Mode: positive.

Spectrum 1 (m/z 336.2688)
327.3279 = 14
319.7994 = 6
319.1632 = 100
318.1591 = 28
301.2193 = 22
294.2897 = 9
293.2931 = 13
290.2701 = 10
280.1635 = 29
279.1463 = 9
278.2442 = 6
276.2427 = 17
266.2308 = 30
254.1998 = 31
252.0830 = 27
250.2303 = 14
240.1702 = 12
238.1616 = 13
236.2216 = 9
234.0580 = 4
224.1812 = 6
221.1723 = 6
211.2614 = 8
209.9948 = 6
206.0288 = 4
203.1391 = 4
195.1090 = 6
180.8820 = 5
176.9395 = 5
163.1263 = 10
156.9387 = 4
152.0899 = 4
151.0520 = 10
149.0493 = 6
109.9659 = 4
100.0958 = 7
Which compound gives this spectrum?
The ion is C24H34N+. A better scan would help confirm this. Some main peaks are unassigned, so the spectrum may be mixed. Eluted at 13.8 min.

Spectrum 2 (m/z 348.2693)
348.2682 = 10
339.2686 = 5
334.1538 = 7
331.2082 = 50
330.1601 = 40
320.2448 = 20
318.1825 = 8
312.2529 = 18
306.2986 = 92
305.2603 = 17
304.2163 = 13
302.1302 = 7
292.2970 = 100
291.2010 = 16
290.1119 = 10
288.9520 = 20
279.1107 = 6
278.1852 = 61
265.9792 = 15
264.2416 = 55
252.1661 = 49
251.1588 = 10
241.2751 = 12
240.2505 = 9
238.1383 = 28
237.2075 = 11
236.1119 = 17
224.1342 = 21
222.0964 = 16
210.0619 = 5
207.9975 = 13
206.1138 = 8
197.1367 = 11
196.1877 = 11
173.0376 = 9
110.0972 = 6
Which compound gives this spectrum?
The ion is C25H34N+. A better scan would help confirm this. Some main peaks are unassigned, so the spectrum may be mixed. Eluted at 14.0 min.

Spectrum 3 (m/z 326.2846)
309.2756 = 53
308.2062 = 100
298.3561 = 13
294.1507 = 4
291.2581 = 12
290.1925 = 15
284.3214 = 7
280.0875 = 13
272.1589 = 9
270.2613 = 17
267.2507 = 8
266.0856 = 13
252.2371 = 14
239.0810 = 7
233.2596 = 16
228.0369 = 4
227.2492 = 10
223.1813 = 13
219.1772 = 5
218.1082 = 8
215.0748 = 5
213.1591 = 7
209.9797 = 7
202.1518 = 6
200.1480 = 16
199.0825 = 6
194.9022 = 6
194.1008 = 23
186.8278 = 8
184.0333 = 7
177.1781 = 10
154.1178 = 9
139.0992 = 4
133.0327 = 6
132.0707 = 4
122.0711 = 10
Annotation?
Best ion formula, uncertain: C23H36N+. A better scan would help confirm this. Some main peaks are unassigned, so the spectrum may be mixed. Eluted at 14.0 min.

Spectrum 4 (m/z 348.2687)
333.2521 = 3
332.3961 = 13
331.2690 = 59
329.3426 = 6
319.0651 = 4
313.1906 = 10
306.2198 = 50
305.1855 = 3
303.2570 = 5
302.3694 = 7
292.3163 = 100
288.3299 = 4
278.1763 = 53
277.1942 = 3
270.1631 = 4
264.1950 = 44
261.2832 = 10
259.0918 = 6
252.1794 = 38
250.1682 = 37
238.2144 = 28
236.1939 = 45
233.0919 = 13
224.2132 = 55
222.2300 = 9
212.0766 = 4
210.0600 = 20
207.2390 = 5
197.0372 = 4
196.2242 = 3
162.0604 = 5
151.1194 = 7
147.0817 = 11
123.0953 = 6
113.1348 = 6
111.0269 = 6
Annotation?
The ion is C25H34N+. A better scan would help confirm this. Some main peaks are unassigned, so the spectrum may be mixed. Eluted at 14.4 min.

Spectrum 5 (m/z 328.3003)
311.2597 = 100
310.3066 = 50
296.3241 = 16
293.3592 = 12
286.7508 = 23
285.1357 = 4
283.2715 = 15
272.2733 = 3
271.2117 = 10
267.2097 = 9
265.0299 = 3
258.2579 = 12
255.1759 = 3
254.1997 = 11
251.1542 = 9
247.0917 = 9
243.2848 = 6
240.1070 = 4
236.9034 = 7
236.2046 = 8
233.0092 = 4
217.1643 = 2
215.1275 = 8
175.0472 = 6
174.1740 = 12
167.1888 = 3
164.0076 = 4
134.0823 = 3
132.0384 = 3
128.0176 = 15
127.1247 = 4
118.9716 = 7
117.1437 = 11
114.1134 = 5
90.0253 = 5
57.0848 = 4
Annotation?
Best ion formula, uncertain: C23H38N+. Some main peaks are unassigned, so the spectrum may be mixed. Eluted at 14.6 min.

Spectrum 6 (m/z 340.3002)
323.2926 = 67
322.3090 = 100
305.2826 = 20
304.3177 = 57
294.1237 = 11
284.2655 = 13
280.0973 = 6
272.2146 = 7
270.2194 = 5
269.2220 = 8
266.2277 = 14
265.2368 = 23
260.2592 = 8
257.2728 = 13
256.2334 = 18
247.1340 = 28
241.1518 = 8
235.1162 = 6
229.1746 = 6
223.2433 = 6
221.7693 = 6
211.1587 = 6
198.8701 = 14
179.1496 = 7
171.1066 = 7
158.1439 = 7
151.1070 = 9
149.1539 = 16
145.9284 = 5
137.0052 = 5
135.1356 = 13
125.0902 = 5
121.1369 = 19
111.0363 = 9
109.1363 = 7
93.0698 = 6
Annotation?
The ion is C24H38N+. A better scan would help confirm this. Some main peaks are unassigned, so the spectrum may be mixed. Eluted at 14.8 min.

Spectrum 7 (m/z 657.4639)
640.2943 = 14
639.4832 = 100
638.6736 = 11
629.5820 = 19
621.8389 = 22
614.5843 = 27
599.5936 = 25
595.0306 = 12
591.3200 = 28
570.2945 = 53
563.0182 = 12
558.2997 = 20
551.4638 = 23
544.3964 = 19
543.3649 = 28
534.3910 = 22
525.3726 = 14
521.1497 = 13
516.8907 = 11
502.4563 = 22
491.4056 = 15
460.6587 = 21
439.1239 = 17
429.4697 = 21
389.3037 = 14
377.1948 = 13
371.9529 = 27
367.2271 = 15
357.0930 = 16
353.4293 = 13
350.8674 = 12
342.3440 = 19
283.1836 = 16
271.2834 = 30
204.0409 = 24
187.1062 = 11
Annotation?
The ion is C42H61N2O4+. Another ion of the same compound would help confirm this. Eluted at 14.8 min.

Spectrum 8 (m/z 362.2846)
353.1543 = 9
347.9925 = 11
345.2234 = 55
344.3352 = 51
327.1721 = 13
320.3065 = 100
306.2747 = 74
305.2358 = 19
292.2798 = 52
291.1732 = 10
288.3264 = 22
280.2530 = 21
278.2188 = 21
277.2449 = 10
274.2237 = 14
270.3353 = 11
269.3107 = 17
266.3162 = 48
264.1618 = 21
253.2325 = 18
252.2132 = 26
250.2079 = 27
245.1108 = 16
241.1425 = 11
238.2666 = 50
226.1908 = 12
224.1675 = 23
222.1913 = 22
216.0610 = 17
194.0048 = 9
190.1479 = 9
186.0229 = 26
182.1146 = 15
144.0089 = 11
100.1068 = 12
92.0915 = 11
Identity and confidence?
The ion is C26H36N+. A better scan would help confirm this. Some main peaks are unassigned, so the spectrum may be mixed. Eluted at 14.9 min.

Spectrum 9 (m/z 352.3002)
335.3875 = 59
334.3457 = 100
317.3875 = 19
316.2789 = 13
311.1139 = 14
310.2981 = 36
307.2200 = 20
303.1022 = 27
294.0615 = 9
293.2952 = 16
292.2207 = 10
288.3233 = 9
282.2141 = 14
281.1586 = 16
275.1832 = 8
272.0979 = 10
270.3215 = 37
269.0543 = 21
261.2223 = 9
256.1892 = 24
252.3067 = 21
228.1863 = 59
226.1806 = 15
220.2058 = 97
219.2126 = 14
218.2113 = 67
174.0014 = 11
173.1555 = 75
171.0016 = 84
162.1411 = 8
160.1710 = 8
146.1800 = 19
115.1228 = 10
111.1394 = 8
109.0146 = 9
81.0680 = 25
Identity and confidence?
Neutral losses: 2 H2O to 316.2789. By mass alone: 115.1228 C6H15N2+. Eluted at 14.9 min.

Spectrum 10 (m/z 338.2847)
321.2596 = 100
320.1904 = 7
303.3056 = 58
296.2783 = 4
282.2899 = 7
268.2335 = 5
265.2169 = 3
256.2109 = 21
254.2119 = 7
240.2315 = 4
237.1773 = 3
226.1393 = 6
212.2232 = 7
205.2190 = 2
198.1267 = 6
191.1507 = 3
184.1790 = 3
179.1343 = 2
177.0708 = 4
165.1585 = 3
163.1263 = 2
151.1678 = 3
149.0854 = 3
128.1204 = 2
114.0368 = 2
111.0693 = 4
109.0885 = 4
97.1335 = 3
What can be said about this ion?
Best ion formula, uncertain: C24H36N+. Eluted at 14.9 min.

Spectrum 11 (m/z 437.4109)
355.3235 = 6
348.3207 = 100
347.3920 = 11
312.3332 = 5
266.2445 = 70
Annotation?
Best ion formula, uncertain: C27H53N2O2+. A better scan would help confirm this. Some main peaks are unassigned, so the spectrum may be mixed. Eluted at 15.0 min.

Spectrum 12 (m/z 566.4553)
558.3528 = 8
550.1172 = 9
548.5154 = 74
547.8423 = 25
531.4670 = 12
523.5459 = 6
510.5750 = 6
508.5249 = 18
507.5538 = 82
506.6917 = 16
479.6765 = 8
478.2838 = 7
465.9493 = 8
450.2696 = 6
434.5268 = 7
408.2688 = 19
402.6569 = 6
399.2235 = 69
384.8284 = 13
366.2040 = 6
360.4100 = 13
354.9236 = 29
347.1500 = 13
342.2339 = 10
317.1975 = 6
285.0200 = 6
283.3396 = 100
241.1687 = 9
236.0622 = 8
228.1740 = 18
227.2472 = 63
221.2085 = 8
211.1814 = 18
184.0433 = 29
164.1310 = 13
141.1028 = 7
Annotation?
The ion is C30H65NO6P+. A better scan would help confirm this. Some main peaks are unassigned, so the spectrum may be mixed. Eluted at 15.2 min.

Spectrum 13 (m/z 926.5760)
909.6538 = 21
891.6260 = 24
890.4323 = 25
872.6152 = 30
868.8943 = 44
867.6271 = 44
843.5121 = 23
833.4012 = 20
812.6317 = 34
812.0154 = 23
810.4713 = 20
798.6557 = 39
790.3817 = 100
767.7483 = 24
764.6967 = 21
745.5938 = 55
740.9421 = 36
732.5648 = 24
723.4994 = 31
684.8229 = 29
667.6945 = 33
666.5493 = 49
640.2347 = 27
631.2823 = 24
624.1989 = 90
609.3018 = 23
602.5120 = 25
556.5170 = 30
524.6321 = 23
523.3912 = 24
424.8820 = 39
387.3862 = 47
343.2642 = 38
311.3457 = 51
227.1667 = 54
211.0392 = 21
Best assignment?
Best ion formula, uncertain: C49H85NO13P+. Some main peaks are unassigned, so the spectrum may be mixed. Eluted at 15.3 min.

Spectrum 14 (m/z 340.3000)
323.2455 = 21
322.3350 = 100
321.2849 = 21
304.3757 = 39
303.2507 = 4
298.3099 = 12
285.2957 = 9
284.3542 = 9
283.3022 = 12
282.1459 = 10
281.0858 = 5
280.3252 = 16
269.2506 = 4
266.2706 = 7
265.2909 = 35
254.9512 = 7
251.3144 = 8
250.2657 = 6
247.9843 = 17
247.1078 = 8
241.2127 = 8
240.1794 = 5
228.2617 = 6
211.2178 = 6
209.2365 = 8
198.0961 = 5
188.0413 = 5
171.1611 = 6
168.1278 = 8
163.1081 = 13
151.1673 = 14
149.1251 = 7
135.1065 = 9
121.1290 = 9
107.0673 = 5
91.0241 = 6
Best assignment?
Not annotated. Eluted at 15.3 min.

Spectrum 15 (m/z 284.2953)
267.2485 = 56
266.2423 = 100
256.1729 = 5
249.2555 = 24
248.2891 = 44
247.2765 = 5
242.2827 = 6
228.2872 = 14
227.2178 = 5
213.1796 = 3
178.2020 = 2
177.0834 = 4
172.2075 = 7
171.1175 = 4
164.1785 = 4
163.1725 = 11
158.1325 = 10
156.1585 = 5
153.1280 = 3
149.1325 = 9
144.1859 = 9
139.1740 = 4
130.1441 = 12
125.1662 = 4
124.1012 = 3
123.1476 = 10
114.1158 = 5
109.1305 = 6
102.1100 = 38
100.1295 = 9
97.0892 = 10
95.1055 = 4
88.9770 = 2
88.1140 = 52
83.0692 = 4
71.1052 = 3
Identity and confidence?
Best ion formula, uncertain: C18H38NO+. Some main peaks are unassigned, so the spectrum may be mixed. Eluted at 15.4 min.

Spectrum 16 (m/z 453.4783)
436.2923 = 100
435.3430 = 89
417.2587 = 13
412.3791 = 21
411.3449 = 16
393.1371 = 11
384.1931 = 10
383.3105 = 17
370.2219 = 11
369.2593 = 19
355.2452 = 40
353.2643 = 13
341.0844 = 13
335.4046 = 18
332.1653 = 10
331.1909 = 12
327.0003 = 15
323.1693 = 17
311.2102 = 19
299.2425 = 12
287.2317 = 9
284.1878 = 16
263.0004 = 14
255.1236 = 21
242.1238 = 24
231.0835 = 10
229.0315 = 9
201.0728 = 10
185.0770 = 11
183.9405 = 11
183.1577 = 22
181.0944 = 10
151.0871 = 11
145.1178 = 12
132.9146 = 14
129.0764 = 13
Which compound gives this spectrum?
Best ion formula, uncertain: C29H61N2O+. A better scan would help confirm this. Some main peaks are unassigned, so the spectrum may be mixed. Eluted at 15.4 min.

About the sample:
Organism: Homo sapiens
Acquired on: LTQ Orbitrap Velos
Study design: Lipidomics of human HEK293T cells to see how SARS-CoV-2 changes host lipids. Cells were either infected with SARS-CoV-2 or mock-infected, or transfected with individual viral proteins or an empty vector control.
Treatment: SARS-CoV-2 infection (USA-WA1/2020)
Material: cells
Strain: HEK293T-ACE2
Data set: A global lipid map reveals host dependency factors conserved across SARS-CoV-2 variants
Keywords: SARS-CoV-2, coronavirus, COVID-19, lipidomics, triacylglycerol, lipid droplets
